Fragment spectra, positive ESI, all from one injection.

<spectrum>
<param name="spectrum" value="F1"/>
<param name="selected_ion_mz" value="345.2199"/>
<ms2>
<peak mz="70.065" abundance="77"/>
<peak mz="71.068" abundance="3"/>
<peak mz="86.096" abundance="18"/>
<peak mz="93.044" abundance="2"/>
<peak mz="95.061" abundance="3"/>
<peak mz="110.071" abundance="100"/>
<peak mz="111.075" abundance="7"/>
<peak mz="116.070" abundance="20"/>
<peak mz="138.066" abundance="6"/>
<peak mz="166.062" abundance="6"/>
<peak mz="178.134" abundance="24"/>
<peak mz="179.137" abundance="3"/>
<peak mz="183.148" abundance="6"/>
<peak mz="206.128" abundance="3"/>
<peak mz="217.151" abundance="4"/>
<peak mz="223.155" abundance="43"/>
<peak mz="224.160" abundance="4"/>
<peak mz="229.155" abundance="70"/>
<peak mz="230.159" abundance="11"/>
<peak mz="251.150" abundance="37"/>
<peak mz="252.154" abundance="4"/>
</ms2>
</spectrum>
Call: Low-mass fragments fit 116.070 C5H10NO2+, 86.096 C5H12N+, 70.065 C4H8N+. Commonly read as 86.096 (leucine or isoleucine immonium), 70.065 (proline immonium), though other structures fit. Observed at 5.0 min.

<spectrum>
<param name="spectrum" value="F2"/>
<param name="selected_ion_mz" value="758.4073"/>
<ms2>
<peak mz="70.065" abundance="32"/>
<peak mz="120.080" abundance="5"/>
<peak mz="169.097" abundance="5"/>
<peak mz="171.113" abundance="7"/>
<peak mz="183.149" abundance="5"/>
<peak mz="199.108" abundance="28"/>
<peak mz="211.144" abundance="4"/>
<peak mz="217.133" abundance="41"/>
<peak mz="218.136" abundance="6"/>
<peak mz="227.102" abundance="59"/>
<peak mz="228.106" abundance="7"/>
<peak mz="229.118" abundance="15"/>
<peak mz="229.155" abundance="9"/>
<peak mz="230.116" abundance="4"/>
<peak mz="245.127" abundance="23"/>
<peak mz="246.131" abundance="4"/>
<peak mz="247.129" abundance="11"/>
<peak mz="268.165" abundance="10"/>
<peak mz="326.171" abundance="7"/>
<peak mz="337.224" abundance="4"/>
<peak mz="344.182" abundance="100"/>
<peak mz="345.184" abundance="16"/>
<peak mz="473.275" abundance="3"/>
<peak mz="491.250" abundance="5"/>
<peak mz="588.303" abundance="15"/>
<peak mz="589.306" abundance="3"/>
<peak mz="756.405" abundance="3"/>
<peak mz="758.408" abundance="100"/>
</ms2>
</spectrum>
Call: Ion C37H56N7O10+, likely [M+H]+ of C37H55N7O10; structure open. Observed at 5.0 min.
Assigned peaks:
  70.065 = C4H8N+
  169.097 = C8H13N2O2+
  171.113 = C8H15N2O2+
  199.108 = C9H15N2O3+
  211.144 = C11H19N2O2+
  217.133 = C13H17N2O+
  229.155 = C11H21N2O3+
  245.127 = C14H17N2O2+
  268.165 = C13H22N3O3+
Structure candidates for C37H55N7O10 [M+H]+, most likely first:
  CC(NC(=O)C(N)C(C)C)C(=O)N1CCCC1C(=O)NC(Cc1ccccc1)C(=O)N1CCCC1C(=O)NC(CCC(=O)O)C(=O)NC(C(=O)O)C(C)C (in silico) 22%
  not listed 78%

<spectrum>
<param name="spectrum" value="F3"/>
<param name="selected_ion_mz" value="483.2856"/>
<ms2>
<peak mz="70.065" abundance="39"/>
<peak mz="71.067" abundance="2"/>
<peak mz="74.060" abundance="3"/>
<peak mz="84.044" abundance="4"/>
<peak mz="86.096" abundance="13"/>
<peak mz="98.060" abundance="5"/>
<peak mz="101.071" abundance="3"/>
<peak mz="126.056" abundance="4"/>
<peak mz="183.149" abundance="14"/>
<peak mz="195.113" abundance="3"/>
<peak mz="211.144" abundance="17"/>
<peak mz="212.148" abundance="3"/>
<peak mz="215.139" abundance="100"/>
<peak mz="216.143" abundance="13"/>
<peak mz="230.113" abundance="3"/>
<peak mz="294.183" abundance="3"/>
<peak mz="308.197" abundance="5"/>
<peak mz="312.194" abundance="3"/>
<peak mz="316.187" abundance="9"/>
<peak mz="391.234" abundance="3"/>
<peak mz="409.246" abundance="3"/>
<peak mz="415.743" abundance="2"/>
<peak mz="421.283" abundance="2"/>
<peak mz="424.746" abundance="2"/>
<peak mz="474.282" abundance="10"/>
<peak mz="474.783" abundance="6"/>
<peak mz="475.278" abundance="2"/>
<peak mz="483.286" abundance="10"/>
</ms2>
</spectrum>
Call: Low-mass fragments fit 86.096 C5H12N+, 70.065 C4H8N+. Commonly read as 70.065 (proline immonium), though other structures fit. Observed at 5.0 min.

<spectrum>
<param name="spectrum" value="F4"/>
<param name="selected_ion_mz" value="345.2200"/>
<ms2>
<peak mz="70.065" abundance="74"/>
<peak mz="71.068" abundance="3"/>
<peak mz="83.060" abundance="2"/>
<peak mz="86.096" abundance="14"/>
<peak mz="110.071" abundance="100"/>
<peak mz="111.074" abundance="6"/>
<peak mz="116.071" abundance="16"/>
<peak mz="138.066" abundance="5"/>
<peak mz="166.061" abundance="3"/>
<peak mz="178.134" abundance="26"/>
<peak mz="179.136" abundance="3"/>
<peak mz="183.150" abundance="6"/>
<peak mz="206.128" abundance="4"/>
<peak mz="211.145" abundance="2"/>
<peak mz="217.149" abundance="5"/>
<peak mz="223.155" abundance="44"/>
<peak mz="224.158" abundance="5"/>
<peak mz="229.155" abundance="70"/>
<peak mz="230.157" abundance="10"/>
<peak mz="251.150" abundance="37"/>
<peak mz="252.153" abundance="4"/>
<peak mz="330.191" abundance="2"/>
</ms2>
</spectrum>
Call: Low-mass fragments fit 116.071 C5H10NO2+, 86.096 C5H12N+, 70.065 C4H8N+. Commonly read as 70.065 (proline immonium), though other structures fit. Observed at 5.0 min.

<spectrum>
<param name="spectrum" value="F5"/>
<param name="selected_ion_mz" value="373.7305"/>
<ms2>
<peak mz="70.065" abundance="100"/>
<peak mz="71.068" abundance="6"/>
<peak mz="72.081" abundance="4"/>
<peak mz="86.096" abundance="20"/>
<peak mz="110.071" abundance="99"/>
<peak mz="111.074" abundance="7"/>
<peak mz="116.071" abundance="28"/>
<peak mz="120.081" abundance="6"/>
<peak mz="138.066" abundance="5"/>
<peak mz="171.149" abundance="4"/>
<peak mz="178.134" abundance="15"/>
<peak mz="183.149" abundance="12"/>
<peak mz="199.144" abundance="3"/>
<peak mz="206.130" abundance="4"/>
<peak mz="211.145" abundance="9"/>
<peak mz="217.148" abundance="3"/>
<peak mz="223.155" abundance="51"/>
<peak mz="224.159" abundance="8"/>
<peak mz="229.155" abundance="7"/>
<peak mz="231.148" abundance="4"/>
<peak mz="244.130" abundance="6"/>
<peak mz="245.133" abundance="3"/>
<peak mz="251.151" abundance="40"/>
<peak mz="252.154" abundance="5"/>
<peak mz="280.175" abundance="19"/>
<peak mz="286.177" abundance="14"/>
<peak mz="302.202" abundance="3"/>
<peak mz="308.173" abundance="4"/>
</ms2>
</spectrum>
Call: Low-mass fragments fit 116.071 C5H10NO2+, 86.096 C5H12N+, 70.065 C4H8N+. Commonly read as 86.096 (leucine or isoleucine immonium), 70.065 (proline immonium), though other structures fit. Observed at 5.0 min.

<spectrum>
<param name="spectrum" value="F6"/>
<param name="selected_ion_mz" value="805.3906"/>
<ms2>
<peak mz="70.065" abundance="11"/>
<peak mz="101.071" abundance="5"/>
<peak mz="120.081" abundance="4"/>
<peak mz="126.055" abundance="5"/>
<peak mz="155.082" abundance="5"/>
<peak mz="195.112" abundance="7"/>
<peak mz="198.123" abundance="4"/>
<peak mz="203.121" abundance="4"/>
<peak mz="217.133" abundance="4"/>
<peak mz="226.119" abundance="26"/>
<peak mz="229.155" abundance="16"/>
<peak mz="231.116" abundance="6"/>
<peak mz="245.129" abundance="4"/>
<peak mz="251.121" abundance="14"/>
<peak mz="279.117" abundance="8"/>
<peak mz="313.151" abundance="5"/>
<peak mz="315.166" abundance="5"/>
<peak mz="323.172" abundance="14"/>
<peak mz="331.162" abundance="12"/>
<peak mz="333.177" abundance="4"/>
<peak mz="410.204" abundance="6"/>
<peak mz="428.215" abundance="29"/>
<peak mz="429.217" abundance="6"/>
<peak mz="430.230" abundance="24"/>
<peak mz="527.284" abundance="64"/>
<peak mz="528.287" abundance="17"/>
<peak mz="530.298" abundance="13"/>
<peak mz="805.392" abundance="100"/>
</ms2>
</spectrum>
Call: Best ion formula, uncertain: C37H57N8O10S+. Observed at 5.0 min.
Assigned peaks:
  70.065 = C4H8N+
  101.071 = C4H9N2O+
  126.055 = C6H8NO2+
  155.082 = C7H11N2O2+
  198.123 = C9H16N3O2+
  203.121 = C9H19N2OS+
  217.133 = C13H17N2O+
  226.119 = C10H16N3O3+
  229.155 = C11H21N2O3+
  805.392 = C37H57N8O10S+ (precursor)

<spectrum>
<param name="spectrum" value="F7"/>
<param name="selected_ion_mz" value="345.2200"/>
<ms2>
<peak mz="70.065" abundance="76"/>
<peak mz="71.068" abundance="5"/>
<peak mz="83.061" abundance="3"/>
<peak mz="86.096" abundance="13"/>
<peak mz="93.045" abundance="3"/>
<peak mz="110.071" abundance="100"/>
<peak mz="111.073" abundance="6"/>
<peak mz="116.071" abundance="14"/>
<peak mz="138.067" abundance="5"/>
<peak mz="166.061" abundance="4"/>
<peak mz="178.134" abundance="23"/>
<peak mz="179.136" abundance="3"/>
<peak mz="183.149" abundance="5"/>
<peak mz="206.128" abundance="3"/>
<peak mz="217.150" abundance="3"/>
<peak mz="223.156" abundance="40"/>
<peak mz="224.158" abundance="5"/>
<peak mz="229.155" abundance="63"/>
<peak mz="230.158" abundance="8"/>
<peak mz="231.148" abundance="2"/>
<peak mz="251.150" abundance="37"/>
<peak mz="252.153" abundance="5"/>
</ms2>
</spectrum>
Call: Low-mass fragments fit 116.071 C5H10NO2+, 86.096 C5H12N+, 70.065 C4H8N+. Commonly read as 70.065 (proline immonium), though other structures fit. Observed at 5.0 min.

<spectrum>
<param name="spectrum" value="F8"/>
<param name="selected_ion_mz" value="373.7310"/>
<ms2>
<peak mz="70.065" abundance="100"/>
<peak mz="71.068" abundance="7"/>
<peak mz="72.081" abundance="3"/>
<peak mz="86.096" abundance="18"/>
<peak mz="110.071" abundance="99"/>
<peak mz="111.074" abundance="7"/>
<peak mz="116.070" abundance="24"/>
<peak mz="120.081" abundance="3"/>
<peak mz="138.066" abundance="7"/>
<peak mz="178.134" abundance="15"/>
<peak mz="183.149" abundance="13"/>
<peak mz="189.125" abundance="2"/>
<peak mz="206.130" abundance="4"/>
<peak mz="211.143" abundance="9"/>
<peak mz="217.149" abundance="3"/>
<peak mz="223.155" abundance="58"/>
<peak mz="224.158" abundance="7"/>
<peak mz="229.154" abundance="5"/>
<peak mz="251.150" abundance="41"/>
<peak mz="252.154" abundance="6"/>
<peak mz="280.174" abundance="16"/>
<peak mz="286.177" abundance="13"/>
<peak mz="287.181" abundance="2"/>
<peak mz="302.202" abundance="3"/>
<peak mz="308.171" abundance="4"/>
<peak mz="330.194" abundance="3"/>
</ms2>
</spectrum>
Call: Low-mass fragments fit 116.070 C5H10NO2+, 86.096 C5H12N+, 70.065 C4H8N+. Commonly read as 86.096 (leucine or isoleucine immonium), 70.065 (proline immonium), though other structures fit. Observed at 5.0 min.

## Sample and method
Organism: Burkholderia
Instrument: impact
Extract: solid-phase extraction
Strain: Burkholderia cenocepacia K56-2
Medium: LB
Time: 24 h
Title: Burkholderia trimethoprim LB
Tags: Burkholderia, Trimethoprim
